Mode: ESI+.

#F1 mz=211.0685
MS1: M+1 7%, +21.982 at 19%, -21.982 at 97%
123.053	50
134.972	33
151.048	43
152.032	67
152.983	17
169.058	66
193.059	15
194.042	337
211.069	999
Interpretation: Losses from the precursor: NH3 to 194.042, C2H2O to 169.058, C2H4O2 to 151.048. Peaks explained: 194.042 C7H9NNaO4+, 169.058 C5H10N2NaO3+, 152.032 C5H7NNaO3+. [M+Na]+ of C7H12N2O4, probably Aceglutamide, CC(=O)NC(CCC(N)=O)C(=O)O. Confidence 0.86. tR 571 s. CE 30.
Candidates for C7H12N2O4 [M+Na]+, with the chance of each: 86% Aceglutamide, CC(=O)NC(CCC(N)=O)C(=O)O; 14% none of these

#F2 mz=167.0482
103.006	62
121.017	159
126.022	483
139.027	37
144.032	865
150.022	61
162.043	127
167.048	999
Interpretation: Best ion formula, uncertain: C4H11N2O3S+. The call may need more than this one scan. tR 557 s. CE 30.

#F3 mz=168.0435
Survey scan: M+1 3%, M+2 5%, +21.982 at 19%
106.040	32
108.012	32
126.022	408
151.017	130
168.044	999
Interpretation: Losses from the precursor: NH3 to 151.017. Peaks explained: 151.017 C3H7N2O3S+, 126.022 C2H8NO3S+, 108.012 C2H6NO2S+. [M+H]+ of C3H9N3O3S, probably 2-carbamimidamidoethanesulfonic acid, N=C(N)NCCS(=O)(=O)O. Likely class: Organic sulfonic acids and derivatives. Confidence 0.78. tR 592 s. CE 30.
Candidates for C3H9N3O3S [M+H]+, with the chance of each: 78% 2-carbamimidamidoethanesulfonic acid, N=C(N)NCCS(=O)(=O)O; 22% none of these

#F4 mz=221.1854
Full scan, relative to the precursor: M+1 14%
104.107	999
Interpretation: Best ion formula, uncertain: C10H25N2O3+. This scan alone may not settle the call. Confidence 0.69. tR 560 s. CE 30.

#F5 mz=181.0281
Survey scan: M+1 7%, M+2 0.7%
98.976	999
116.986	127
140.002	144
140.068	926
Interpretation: Probably not a sample metabolite as such: calcium adduct ion, CaC6H9N2O2+. This scan alone may not settle the call. Confidence 0.88. tR 553 s. CE 30.

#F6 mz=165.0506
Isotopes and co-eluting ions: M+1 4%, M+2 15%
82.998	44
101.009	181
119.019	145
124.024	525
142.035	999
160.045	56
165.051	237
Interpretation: Probably not a sample metabolite as such: magnesium adduct ion, MgC6H9N2O2+. Confidence 0.94. tR 559 s. CE 30.

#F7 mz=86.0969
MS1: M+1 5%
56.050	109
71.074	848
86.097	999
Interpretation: Best ion formula, uncertain: C5H12N+. Confidence 0.84. tR 570 s. CE 30.
Candidates, with the chance of each: 17% n,n,n-trimethylethenaminium, C=C[N+](C)(C)C as [M]+; 7% diethyl(methanidylidene)azanium, [CH-]=[N+](CC)CC as [M+H]+; 3% N-ethenyl-N-methylethanamine, C=CN(C)CC as [M+H]+; 73% none of these

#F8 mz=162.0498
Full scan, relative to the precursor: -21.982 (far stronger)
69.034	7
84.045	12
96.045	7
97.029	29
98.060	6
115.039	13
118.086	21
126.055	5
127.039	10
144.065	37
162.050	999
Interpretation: By mass alone: 96.045 C5H6NO+, 84.045 C4H6NO+. Commonly read as 84.045 (glutamate or glutamine fragment), though other structures fit. Formula: undetermined. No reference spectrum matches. tR 553 s. CE 30.

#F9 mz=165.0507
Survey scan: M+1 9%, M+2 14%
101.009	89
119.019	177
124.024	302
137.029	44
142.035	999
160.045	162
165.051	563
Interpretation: Probably not a sample metabolite as such: magnesium adduct ion, MgC6H9N2O2+. Confidence 0.94. tR 589 s. CE 30.

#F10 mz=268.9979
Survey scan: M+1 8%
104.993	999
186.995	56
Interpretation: Probably not a sample metabolite as such: salt cluster ion, C6H9O6Na4+. This scan alone may not settle the call. Confidence 0.95. tR 574 s. CE 30.

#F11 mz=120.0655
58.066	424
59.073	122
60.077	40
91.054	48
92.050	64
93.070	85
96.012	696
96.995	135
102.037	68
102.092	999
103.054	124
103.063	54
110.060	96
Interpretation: Best ion formula, uncertain: C4H10NO3+. The call may need more than this one scan. The spectrum may be mixed. tR 590 s. CE 30.

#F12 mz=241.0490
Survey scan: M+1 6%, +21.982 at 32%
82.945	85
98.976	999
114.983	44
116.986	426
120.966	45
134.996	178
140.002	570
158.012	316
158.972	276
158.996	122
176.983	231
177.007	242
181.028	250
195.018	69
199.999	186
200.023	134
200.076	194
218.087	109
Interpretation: Probably not a sample metabolite as such: calcium adduct ion, CaC8H13N2O4+. Confidence 0.88. tR 563 s. CE 30.

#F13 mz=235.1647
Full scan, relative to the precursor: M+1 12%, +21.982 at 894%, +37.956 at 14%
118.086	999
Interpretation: Composition C10H23N2O4+; not identified further. This scan alone may not settle the call. Confidence 0.97. tR 555 s. CE 30.

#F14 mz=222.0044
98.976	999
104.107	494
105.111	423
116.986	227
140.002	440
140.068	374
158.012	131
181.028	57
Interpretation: Probably not a sample metabolite as such: calcium adduct ion, CaC6H9NO4Na+. Confidence 0.60. The spectrum may be mixed. tR 554 s. CE 30.

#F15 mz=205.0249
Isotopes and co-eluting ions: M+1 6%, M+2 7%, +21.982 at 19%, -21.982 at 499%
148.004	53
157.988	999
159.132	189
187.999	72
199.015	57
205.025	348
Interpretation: Main product ions: 187.999 C4H7NNaO4S+, 157.988 C3H5NNaO3S+. Tentatively 2-[(2-aminoacetyl)amino]ethanesulfonic acid, NCC(=O)NCCS(=O)(=O)O (C4H10N2O4S, [M+Na]+). Confidence 0.70. tR 585 s. CE 30.
Candidates for C4H10N2O4S [M+Na]+, with the chance of each: 70% 2-[(2-aminoacetyl)amino]ethanesulfonic acid, NCC(=O)NCCS(=O)(=O)O; 30% none of these

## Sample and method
Species: Mus musculus
Instrument: Thermo Q Exactive HF-X Orbitrap
Genotype: hepatic Pptc7 knockout
Method: HILIC positive mode
Extract: acetonitrile/methanol/water 4/4/2
Material: Liver
Treatment: fasting 18 h
Run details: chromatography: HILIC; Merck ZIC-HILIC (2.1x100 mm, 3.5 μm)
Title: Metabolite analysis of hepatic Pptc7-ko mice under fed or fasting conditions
